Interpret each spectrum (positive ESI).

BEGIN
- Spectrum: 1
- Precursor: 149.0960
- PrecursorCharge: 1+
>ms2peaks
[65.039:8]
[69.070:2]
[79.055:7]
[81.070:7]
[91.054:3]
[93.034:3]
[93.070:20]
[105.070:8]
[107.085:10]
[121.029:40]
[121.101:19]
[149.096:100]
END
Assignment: Ion formula C10H13O+; adduct and structure open. Retention time: 6.8 min.
Candidates for C10H14O2 [M+H-H2O]+, with the chance of each: Perillic acid, C=C(C)C1CC=C(C(=O)O)CC1, p=0.46; not listed, p=0.54
Fragment ions: 149.096: precursor; 121.101: C9H13+; 107.085: C8H11+; 105.070: C8H9+; 93.070: C7H9+; 93.034: C6H5O+; 91.054: C7H7+; 81.070: C6H9+; 79.055: C6H7+; 69.070: C5H9+; 65.039: C5H5+

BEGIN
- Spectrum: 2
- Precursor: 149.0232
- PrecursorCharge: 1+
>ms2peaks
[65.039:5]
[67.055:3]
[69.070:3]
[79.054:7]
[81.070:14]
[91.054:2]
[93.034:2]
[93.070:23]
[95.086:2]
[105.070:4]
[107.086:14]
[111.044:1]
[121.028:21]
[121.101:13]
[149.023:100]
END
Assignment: Ion formula C8H5O3+; adduct and structure open. Retention time: 6.7 min.

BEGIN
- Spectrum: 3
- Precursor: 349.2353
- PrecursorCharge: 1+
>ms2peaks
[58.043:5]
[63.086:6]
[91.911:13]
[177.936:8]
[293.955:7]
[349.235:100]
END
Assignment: Ion formula probably C19H34NaO4+. A better scan would help confirm this. Retention time: 6.7 min.

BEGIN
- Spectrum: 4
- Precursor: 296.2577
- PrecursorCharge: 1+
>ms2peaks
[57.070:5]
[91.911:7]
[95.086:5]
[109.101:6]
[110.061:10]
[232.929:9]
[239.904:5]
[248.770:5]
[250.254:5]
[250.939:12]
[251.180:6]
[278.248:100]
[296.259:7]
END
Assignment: C18H34NO2+; most likely C18H33NO2 as [M+H]+. No structure assigned. Retention time: 6.7 min.
Fragment ions: 296.259: precursor; 278.248: C18H32NO+; 110.061: C6H8NO+; 109.101: C8H13+; 95.086: C7H11+; 57.070: C4H9+

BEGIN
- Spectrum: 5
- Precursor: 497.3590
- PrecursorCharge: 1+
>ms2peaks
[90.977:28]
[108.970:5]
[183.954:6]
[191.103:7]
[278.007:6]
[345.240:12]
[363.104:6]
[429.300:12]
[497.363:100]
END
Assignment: Ion formula probably C30H50NaO4+. A better scan would help confirm this. Retention time: 6.8 min.

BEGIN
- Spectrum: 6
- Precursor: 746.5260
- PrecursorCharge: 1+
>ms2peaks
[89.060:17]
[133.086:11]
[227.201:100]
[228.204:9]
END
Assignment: Likely CCCCCCCCCCCC(=O)OCCOCCOCCOCCOCCOCCOCCOCCOCCOCCOCCOCCO or a close isomer (C36H72O14, [M+NH4]+). Likely class: Fatty Acyls. Retention time: 6.7 min.
Candidates for C36H72O14 [M+NH4]+, with the chance of each: CCCCCCCCCCCC(=O)OCCOCCOCCOCCOCCOCCOCCOCCOCCOCCOCCOCCO, p=0.71; not listed, p=0.29
Fragment ions: 227.201: C14H27O2+; 133.086: C6H13O3+; 89.060: C4H9O2+

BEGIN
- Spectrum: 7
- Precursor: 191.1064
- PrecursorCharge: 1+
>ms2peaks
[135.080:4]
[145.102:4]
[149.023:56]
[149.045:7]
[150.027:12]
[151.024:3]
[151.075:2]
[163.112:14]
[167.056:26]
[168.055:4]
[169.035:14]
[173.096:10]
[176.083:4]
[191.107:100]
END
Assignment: Ion formula probably C12H15O2+. A better scan would help confirm this. Retention time: 6.8 min.

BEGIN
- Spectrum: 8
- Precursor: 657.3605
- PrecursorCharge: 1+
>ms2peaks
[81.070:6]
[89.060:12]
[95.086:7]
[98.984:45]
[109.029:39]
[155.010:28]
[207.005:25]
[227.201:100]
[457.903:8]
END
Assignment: Tentative formulas, best first: C35H54NaO10+ (94% of fragment height). Top candidate: [M+Na]+ of C35H54O10. Under C35H54NaO10+: fragments: 227.201 C14H27O2+, 109.029 C6H5O2+, 95.086 C7H11+, 81.070 C6H9+. Retention time: 6.7 min.

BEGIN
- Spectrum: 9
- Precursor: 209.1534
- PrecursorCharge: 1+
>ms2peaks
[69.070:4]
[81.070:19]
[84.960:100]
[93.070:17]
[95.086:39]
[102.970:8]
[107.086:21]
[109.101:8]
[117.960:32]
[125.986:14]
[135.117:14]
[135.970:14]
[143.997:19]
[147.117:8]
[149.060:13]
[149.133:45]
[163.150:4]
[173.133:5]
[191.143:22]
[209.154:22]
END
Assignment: Ion formula C13H21O2+; adduct and structure open. Retention time: 6.8 min.

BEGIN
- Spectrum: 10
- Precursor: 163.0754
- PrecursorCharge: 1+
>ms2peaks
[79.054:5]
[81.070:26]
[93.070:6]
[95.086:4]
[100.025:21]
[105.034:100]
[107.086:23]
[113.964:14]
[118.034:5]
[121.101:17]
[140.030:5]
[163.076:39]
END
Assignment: C10H11O2+; most likely C10H10O2 as [M+H]+. No structure assigned. Retention time: 6.6 min.
Candidates for C10H10O2 [M+H]+, with the chance of each: Allyl benzoate, C=CCOC(=O)c1ccccc1, p=0.32; 1-(7-methoxycyclohepta-1,3,4,6-tetraen-1-yl)ethanone, COC1=CC=C=CC=C1C(C)=O, p=0.12; 3a-methylcyclohepta[b]furan-3-one, CC12C=CC=CC=C1OCC2=O, p=0.12; not listed, p=0.44
Fragment ions: 163.076: precursor; 107.086: C8H11+; 105.034: C7H5O+; 93.070: C7H9+; 81.070: C6H9+; 79.054: C6H7+

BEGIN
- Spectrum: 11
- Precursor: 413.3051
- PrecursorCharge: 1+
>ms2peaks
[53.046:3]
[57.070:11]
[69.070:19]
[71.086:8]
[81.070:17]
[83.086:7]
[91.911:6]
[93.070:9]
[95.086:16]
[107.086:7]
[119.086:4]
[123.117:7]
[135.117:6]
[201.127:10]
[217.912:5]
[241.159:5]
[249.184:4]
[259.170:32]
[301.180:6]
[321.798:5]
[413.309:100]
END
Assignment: Tentative formulas, best first: C27H41O3+ (82% of fragment height). Under C27H41O3+: fragment formulas: 301.180 C19H25O3+, 259.170 C17H23O2+, 241.159 C17H21O+, 201.127 C14H17O+, 135.117 C10H15+, 123.117 C9H15+, 119.086 C9H11+, 107.086 C8H11+, 95.086 C7H11+, 93.070 C7H9+, 83.086 C6H11+, 81.070 C6H9+, 71.086 C5H11+, 69.070 C5H9+, 57.070 C4H9+. Retention time: 6.6 min.

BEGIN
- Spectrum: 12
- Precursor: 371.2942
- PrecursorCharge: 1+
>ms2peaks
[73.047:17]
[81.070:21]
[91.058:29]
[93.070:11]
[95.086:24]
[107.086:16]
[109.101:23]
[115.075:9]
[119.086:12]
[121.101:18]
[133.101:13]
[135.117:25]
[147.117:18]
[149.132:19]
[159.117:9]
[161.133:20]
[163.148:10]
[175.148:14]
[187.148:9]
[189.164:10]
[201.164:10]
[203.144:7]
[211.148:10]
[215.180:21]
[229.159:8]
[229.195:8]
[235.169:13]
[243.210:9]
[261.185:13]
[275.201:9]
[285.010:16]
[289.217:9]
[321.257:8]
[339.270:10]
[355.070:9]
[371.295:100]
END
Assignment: Ion formula C25H39O2+; adduct and structure open. Likely class: Steroids and steroid derivatives. Retention time: 6.8 min.
Fragment ions: 371.295: precursor; 339.270: C24H35O+; 321.257: C24H33+; 289.217: C19H29O2+; 275.201: C18H27O2+; 261.185: C17H25O2+; 243.210: C18H27+; 235.169: C15H23O2+; 229.195: C17H25+; 229.159: C16H21O+; 215.180: C16H23+; 211.148: C16H19+; 203.144: C14H19O+; 201.164: C15H21+; 189.164: C14H21+; 187.148: C14H19+; 175.148: C13H19+; 163.148: C12H19+; 161.133: C12H17+; 159.117: C12H15+; 149.132: C11H17+; 147.117: C11H15+; 135.117: C10H15+; 133.101: C10H13+; 121.101: C9H13+; 119.086: C9H11+; 115.075: C6H11O2+; 109.101: C8H13+; 107.086: C8H11+; 95.086: C7H11+; 93.070: C7H9+; 81.070: C6H9+

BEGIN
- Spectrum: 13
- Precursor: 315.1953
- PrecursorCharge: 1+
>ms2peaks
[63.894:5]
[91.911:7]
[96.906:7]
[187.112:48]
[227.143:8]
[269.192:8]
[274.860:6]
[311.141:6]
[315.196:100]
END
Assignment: [M+H]+ of C20H26O3; best candidate, uncertain: CC(C)c1ccc2c(c1)C(=O)CC1C(C)(C(=O)O)CCCC21C. A better scan would help confirm this. Retention time: 6.8 min.
Candidates for C20H26O3 [M+H]+, with the chance of each: CC(C)c1ccc2c(c1)C(=O)CC1C(C)(C(=O)O)CCCC21C, p=0.66; 12-Oxograndiflorenic acid, C=C1CC23CCC4C(C)(C(=O)O)CCCC4(C)C2=CC(=O)C1C3, p=0.09; CCc1c(C)ccc2c1C(=O)CC1C(C)(C(=O)O)CCCC21C, p=0.05; not listed, p=0.20
Fragment ions: 315.196: precursor; 227.143: C16H19O+; 187.112: C13H15O+

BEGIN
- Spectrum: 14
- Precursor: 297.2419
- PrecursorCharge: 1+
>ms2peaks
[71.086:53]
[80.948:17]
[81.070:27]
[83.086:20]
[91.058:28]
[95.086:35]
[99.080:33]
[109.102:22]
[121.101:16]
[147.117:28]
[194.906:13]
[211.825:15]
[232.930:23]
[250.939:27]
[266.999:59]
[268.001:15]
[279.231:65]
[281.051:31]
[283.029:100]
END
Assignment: Ion formula probably C18H33O3+. Much of the strong signal is not assigned to this ion. Retention time: 6.8 min.

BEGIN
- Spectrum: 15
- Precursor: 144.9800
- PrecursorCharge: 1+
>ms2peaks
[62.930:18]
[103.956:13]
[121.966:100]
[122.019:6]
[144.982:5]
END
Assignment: Reads as inorganic or metal-containing ion. Retention time: 6.6 min.

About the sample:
Organism: Rattus norvegicus
Acquired on: Q Exactive
Preparation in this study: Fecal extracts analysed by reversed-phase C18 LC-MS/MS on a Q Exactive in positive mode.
Material: feces
Treatment: prebiotic diet
Setting: normal light-dark cycle
Study: ONR Primary - Rat - fecal
Tags: ONR, Stool, metabolomics, sleep, GNPS
